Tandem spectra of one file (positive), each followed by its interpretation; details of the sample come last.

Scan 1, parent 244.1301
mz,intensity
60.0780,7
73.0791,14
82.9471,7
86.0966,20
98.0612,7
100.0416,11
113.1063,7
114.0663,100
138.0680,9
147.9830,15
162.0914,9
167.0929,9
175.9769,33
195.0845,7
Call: Fragments with one fitting formula: 113.1063 C6H13N2+, 86.0966 C5H12N+. Possible markers: 86.0966 (leucine or isoleucine immonium).

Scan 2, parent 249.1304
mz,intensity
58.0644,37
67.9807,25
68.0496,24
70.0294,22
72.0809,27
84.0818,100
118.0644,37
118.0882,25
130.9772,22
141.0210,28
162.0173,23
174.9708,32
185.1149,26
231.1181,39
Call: Losses from the precursor: CH2O2 + H2O to 185.1149. Fragments with one fitting formula: 72.0809 C4H10N+, 68.0496 C4H6N+, 58.0644 C3H8N+.

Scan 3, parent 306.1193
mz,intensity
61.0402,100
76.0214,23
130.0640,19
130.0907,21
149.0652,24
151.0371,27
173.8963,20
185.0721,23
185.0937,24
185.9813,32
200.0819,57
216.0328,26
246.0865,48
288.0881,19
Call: No confident match or formula.

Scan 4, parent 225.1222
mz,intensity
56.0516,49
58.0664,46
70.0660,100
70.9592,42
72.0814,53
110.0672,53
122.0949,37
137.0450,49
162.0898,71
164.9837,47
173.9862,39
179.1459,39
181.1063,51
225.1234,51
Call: Fragments with one fitting formula: 72.0814 C4H10N+, 70.0660 C4H8N+. Possible markers: 70.0660 (proline immonium).

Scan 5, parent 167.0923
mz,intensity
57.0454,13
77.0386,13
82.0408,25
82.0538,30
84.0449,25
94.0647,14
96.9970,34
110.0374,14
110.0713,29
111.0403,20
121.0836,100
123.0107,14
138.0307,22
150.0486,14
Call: Fragments with one fitting formula: 94.0647 C6H8N+, 84.0449 C4H6NO+, 57.0454 C2H5N2+. Possible markers: 84.0449 (glutamate or glutamine fragment).

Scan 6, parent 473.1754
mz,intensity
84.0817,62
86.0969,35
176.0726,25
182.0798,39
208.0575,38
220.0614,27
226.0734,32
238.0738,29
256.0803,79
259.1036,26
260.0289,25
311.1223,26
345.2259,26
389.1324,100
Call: Losses from the precursor: C6H10O5 to 311.1223. Fragments with one fitting formula: 86.0969 C5H12N+, 84.0817 C5H10N+. Possible markers: 86.0969 (leucine or isoleucine immonium), 84.0817 (lysine or pipecolate immonium).

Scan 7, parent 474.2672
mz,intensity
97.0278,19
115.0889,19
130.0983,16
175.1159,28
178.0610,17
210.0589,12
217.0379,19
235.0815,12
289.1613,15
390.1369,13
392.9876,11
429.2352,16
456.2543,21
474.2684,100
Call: Losses from the precursor: H2O to 456.2543.

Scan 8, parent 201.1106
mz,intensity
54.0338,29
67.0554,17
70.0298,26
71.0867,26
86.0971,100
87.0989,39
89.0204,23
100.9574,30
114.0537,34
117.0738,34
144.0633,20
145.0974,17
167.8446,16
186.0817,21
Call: Fragments with one fitting formula: 54.0338 C3H4N+.

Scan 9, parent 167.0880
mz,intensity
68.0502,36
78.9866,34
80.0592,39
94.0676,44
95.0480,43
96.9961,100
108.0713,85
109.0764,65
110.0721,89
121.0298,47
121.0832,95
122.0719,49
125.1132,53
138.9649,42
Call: Losses from the precursor: CH2O2 to 121.0832.

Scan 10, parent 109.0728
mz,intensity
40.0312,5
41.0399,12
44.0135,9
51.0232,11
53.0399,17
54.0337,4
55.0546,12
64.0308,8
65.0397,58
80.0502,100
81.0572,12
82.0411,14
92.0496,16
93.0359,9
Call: Fragments with one fitting formula: 55.0546 C4H7+.

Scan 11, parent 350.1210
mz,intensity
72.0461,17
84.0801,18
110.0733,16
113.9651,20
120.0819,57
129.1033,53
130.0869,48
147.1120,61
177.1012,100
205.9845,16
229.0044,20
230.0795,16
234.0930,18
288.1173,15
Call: Fragments with one fitting formula: 147.1120 C6H15N2O2+, 130.0869 C6H12NO2+, 84.0801 C5H10N+. Possible markers: 84.0801 (lysine or pipecolate immonium).

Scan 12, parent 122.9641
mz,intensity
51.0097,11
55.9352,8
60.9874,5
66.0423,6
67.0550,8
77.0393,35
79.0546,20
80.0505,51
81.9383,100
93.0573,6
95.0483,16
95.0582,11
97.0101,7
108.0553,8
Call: Not annotated.

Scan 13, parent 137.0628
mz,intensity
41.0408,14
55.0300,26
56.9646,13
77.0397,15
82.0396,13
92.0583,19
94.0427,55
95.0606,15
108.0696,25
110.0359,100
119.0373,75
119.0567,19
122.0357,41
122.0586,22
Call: No annotation.

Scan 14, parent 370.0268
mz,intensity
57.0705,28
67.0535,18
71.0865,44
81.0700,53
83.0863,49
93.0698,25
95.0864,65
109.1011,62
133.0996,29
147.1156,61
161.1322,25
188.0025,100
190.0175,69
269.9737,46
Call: Tentative formulas, best first: C11H16NO9S2+, score 0.58. Top candidate: [M+H]+ of C11H15NO9S2. Assuming C11H16NO9S2+: peaks explained: 269.9737 C6H8NO7S2+, 190.0175 C6H8NO4S+, 188.0025 C2H6NO9+, 147.1156 C11H15+, 109.1011 C8H13+, 95.0864 C7H11+, 93.0698 C7H9+, 83.0863 C6H11+, 81.0700 C6H9+, 71.0865 C5H11+, 67.0535 C5H7+, 57.0705 C4H9+.

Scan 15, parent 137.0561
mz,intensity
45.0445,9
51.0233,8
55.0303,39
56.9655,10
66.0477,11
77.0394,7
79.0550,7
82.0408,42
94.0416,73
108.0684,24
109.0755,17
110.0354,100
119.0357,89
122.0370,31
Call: Unknown.

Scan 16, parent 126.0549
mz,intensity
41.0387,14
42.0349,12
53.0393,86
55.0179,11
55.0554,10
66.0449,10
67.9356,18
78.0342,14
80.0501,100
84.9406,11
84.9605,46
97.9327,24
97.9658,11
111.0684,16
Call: Likely formula C6H7NO2 ([M+H]+, ion C6H8NO2+).
Peak formulas, by exact mass: 41.0387: C3H5+ | 42.0349: C2H4N+ | 53.0393: C4H5+ | 55.0179: C3H3O+ | 78.0342: C5H4N+ | 80.0501: C5H6N+

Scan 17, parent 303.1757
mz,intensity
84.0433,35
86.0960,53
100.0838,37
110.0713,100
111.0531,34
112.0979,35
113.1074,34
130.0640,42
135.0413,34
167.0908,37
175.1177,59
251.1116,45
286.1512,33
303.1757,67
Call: Fragments with one fitting formula: 113.1074 C6H13N2+, 86.0960 C5H12N+. Possible markers: 86.0960 (leucine or isoleucine immonium).

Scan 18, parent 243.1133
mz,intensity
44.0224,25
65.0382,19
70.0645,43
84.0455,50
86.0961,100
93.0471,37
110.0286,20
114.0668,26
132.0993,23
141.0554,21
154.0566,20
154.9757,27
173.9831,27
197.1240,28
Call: Fragments with one fitting formula: 86.0961 C5H12N+, 70.0645 C4H8N+, 65.0382 C5H5+. Possible markers: 86.0961 (leucine or isoleucine immonium), 70.0645 (proline immonium).

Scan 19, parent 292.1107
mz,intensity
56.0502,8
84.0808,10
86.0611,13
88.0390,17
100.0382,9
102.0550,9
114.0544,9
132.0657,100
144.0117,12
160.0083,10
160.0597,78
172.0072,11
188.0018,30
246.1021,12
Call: Fragments with one fitting formula: 132.0657 C5H10NO3+, 114.0544 C5H8NO2+, 102.0550 C4H8NO2+, 88.0390 C3H6NO2+, 86.0611 C4H8NO+, 84.0808 C5H10N+, 56.0502 C3H6N+.

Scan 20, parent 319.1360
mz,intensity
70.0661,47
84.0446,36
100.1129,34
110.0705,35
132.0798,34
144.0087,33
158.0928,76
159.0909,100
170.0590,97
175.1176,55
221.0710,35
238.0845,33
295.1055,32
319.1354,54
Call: Fragments with one fitting formula: 100.1129 C6H14N+, 84.0446 C4H6NO+, 70.0661 C4H8N+. Possible markers: 84.0446 (glutamate or glutamine fragment), 70.0661 (proline immonium).

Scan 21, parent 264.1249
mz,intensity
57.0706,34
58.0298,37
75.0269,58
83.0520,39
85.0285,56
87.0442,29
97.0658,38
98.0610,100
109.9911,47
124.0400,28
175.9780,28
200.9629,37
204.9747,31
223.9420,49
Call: Fragments with one fitting formula: 124.0400 C6H6NO2+, 98.0610 C5H8NO+, 97.0658 C6H9O+, 87.0442 C4H7O2+, 85.0285 C4H5O2+, 58.0298 C2H4NO+, 57.0706 C4H9+. Tentative formulas, best first: C11H22NO4S+, score 0.24.

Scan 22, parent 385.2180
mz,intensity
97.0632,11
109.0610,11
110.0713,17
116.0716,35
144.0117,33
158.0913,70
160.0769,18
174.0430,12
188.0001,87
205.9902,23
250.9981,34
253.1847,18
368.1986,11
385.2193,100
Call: Fragments with one fitting formula: 116.0716 C5H10NO2+.

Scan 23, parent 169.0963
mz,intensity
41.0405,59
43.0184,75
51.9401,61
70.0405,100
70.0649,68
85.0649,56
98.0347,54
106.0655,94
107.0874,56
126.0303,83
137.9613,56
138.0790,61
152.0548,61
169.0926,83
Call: Fragments with one fitting formula: 106.0655 C7H8N+, 70.0649 C4H8N+, 43.0184 C2H3O+. Possible markers: 70.0649 (proline immonium).

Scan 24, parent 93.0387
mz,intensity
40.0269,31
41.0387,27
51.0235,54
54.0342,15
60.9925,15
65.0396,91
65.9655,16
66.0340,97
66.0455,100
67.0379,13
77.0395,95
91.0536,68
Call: Unassigned.

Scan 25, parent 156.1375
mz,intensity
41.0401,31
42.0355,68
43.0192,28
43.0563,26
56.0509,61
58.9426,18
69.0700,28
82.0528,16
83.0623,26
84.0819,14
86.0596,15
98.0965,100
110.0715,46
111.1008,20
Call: Fragments with one fitting formula: 98.0965 C6H12N+, 86.0596 C4H8NO+, 84.0819 C5H10N+, 69.0700 C5H9+.

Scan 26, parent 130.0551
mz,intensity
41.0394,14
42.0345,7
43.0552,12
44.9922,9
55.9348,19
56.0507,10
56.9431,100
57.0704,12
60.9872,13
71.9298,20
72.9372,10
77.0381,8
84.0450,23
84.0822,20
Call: Fragments with one fitting formula: 57.0704 C4H9+.

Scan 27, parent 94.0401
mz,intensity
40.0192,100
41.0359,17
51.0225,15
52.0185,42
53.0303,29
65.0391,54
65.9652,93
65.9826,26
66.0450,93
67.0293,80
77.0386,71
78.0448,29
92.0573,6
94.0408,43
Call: Best ion formula, uncertain: C4H4N3+. This spectrum alone may not be enough to confirm it.

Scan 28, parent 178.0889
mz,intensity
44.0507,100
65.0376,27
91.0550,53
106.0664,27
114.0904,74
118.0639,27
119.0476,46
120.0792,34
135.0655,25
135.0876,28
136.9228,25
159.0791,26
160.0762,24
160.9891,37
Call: Fragments with one fitting formula: 91.0550 C7H7+. Possible markers: 91.0550 (benzyl or tropylium).

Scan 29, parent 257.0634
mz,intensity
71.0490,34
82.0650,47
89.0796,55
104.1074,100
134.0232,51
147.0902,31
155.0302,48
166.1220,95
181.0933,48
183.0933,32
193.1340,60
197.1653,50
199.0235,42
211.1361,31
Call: Fragments with one fitting formula: 82.0650 C5H8N+.

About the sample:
Sample origin: Homo sapiens
Acquired on: 6545 Q-TOF LC/MS
Dataset: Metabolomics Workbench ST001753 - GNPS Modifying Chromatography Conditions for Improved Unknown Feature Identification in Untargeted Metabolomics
